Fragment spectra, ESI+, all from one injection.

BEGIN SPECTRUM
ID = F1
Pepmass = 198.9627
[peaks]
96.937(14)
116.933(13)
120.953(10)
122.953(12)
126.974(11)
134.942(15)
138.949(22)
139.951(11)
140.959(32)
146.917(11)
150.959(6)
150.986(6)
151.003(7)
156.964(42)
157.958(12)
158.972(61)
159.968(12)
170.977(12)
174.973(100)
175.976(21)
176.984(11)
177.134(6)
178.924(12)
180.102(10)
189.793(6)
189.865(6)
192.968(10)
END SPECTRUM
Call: Reads as inorganic or metal-containing ion. This scan alone may not settle the call. Confidence 0.65. tR 141 s.

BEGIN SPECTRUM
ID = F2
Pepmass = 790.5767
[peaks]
105.105(10)
158.965(8)
184.073(100) = C5H15NO4P+
226.953(15)
240.901(8)
243.937(9)
265.960(8)
345.087(7)
347.880(7)
369.738(7)
430.910(7)
431.315(7) = C27H43O4+
449.363(7) = C28H49O4+
501.396(9) = C32H53O4+
583.518(7)
583.868(8)
585.986(7)
594.831(9)
706.754(8)
708.448(8)
729.490(12)
729.618(7)
730.472(10)
730.514(21) = C43H73NO6P+ loss of C3H8O
731.521(10)
753.795(8)
758.513(7)
788.562(22)
END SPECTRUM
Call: Tentatively the lipid PC O-38:7 (C46H80NO7P, [M+H]+). This scan alone may not settle the call. Confidence 0.53. tR 517 s.

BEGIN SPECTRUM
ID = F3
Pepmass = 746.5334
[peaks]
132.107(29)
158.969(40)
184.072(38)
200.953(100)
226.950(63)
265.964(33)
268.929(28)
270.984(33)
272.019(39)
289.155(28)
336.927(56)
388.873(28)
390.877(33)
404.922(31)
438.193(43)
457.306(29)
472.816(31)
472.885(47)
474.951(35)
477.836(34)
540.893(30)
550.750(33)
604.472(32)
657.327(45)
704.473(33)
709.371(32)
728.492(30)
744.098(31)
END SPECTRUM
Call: Ion formula probably C40H77NO9P+. tR 548 s.

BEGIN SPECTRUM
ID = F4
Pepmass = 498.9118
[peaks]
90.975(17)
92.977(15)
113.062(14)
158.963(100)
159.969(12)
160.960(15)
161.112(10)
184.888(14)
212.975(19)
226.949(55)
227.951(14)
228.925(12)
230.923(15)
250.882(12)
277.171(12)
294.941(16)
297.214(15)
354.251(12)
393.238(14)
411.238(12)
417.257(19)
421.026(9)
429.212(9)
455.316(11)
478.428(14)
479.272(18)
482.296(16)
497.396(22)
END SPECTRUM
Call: Reads as inorganic or metal-containing ion. This scan alone may not settle the call. Confidence 0.69. tR 587 s.

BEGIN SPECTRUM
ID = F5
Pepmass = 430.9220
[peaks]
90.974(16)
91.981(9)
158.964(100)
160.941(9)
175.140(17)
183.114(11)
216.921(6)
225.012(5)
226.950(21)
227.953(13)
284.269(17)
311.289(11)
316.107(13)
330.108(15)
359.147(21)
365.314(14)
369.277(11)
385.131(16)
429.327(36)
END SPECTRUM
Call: Reads as inorganic or metal-containing ion. This scan alone may not settle the call. Confidence 0.67. tR 590 s.

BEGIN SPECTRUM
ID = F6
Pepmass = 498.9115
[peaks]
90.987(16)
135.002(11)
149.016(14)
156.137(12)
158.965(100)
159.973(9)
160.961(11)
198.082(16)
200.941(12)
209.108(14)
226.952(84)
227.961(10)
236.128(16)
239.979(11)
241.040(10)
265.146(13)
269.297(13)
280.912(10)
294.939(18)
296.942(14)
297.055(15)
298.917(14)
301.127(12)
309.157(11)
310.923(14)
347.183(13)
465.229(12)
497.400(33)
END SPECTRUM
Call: Reads as inorganic or metal-containing ion. This scan alone may not settle the call. Confidence 0.74. tR 594 s.

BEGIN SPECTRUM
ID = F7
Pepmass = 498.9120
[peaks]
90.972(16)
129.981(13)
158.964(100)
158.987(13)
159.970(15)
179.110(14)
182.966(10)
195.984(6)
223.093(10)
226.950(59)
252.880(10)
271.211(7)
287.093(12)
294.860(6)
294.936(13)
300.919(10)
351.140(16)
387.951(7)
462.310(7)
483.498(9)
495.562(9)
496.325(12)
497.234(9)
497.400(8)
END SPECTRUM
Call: Reads as inorganic or metal-containing ion. This scan alone may not settle the call. Confidence 0.67. tR 595 s.

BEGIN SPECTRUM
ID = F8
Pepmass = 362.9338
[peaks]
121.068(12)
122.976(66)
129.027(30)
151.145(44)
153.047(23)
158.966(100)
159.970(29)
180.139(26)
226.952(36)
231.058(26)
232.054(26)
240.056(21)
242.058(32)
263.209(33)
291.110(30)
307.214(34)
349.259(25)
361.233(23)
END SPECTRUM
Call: Reads as inorganic or metal-containing ion. This scan alone may not settle the call. Confidence 0.71. tR 596 s.

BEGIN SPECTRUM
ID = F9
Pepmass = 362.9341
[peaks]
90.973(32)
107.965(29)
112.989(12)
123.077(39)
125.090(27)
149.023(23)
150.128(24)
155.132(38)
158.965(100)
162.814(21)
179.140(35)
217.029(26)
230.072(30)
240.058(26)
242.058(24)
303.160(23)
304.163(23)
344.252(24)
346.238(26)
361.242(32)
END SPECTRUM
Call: Reads as inorganic or metal-containing ion. This scan alone may not settle the call. Confidence 0.72. tR 598 s.

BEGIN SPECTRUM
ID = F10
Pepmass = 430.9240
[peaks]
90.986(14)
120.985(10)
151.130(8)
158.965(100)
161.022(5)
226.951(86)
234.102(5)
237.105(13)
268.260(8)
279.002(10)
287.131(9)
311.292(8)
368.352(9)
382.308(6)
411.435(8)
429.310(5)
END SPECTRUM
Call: Reads as inorganic or metal-containing ion. This scan alone may not settle the call. Confidence 0.78. tR 629 s.

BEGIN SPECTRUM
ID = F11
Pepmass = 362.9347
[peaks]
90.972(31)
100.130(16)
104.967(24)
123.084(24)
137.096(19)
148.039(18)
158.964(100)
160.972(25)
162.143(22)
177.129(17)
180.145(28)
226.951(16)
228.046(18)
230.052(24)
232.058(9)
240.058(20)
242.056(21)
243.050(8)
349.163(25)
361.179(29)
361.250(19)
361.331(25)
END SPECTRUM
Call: Reads as inorganic or metal-containing ion. This scan alone may not settle the call. Confidence 0.72. tR 630 s.

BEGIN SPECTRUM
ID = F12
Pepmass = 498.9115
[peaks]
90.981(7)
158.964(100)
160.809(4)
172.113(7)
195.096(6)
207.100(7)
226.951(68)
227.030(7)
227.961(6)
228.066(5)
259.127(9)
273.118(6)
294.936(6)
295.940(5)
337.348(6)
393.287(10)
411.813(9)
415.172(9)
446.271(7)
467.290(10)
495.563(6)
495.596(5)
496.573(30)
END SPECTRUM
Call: Reads as inorganic or metal-containing ion. Confidence 0.80. tR 648 s.

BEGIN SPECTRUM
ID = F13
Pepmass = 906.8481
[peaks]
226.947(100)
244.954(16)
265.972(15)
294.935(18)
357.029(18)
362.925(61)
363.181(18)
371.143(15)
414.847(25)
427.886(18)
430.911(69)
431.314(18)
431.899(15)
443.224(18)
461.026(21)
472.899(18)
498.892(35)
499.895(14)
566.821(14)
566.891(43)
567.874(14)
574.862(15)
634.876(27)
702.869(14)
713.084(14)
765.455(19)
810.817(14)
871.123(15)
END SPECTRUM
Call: Ion formula probably C57H112NO6+. This scan alone may not settle the call. Much of the strong signal is not assigned to this ion. tR 654 s.

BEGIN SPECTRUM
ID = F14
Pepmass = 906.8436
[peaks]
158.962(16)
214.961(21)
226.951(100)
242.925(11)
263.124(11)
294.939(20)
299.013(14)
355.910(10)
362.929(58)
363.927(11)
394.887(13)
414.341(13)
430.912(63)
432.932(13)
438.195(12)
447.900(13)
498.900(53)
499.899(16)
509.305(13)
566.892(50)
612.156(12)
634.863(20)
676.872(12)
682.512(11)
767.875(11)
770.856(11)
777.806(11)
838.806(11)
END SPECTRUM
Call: Ion formula probably C57H112NO6+. This scan alone may not settle the call. Much of the strong signal is not assigned to this ion. tR 655 s.

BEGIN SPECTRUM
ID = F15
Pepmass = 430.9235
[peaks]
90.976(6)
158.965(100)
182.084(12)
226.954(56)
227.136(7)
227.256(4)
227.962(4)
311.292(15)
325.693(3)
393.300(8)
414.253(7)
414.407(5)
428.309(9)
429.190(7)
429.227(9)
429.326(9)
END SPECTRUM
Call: Reads as inorganic or metal-containing ion. Confidence 0.80. tR 661 s.

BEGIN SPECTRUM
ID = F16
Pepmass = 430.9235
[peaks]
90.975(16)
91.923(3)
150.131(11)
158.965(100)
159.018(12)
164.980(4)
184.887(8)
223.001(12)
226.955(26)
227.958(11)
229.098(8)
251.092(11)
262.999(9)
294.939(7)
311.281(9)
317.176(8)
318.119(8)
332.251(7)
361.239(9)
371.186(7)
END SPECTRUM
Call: Reads as inorganic or metal-containing ion. This scan alone may not settle the call. Confidence 0.78. tR 662 s.

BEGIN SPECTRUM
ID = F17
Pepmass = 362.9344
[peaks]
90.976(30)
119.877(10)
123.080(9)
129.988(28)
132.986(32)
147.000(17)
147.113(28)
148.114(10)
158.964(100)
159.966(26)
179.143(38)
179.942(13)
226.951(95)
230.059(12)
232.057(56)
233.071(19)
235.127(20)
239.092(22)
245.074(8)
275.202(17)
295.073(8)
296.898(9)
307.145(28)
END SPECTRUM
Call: Reads as inorganic or metal-containing ion. This scan alone may not settle the call. Confidence 0.68. tR 664 s.

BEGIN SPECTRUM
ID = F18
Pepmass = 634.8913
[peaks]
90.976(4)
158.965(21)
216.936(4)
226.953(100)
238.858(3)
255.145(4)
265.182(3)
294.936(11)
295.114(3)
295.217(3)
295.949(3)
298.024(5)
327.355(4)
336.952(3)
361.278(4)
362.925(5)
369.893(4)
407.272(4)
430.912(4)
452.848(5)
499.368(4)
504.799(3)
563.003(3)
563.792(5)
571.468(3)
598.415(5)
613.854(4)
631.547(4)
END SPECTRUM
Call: Reads as inorganic or metal-containing ion. Confidence 0.80. tR 677 s.

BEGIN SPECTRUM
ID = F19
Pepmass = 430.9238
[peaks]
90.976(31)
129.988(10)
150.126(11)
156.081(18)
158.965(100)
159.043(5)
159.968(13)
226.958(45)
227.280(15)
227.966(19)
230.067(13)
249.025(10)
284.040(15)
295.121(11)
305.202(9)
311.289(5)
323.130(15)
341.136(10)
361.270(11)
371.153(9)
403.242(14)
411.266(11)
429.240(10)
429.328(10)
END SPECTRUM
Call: Reads as inorganic or metal-containing ion. This scan alone may not settle the call. Confidence 0.78. tR 693 s.

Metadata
Organism or sample type: Acropora yongei
MS platform: maXis
Study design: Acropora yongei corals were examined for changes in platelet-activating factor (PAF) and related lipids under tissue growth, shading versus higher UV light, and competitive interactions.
Material: coral tissue extract
Extract: 70% methanol
Method: C18 UPLC, positive ESI, maXis Q-TOF
Data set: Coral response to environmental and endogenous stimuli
